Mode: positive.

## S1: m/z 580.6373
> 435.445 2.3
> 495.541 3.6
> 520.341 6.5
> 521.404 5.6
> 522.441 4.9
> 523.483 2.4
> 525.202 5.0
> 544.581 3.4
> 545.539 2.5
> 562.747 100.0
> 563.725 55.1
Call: Reads as inorganic or metal-containing ion. Confidence 0.65. Retention 77.2 min.

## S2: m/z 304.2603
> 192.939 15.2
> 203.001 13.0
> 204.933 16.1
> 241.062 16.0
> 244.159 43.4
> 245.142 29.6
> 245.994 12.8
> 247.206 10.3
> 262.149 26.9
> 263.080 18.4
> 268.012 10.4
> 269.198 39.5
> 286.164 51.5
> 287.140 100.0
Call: Composition C18H35NNaO+; not identified further. Another ion of the same compound would help confirm this. Some main peaks are unassigned, so the spectrum may be mixed. Retention 78.1 min.

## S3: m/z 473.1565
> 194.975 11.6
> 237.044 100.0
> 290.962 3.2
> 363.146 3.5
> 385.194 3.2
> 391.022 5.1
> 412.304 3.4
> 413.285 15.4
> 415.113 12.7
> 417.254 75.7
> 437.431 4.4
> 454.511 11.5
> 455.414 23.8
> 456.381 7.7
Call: Ion formula probably C23H26ClN4O5+. Some main peaks are unassigned, so the spectrum may be mixed. Retention 81.0 min.

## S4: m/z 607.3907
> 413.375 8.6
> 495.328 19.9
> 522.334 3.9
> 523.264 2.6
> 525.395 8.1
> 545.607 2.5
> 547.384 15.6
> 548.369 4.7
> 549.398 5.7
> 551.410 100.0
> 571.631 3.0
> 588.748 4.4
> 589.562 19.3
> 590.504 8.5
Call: Ion formula probably C38H56O4P+. This scan alone may not settle the call. Retention 87.8 min.

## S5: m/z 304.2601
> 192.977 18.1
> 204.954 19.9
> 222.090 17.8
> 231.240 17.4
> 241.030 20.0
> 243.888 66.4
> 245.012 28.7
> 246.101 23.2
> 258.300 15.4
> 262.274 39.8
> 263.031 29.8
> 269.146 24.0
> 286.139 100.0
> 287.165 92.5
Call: Ion formula probably C18H35NNaO+. Another ion of the same compound would help confirm this. Some main peaks are unassigned, so the spectrum may be mixed. Retention 88.5 min.

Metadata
Organism or sample type: Homo sapiens
Instrument: LTQ Orbitrap Velos
Preparation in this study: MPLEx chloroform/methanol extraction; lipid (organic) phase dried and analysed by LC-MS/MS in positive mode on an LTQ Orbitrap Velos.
Time: 18 hours
Method: lipidomics, positive mode
Treatment: MERS-CoV expressing RFP infection
Material: Calu-3 2B4 cells
Dataset: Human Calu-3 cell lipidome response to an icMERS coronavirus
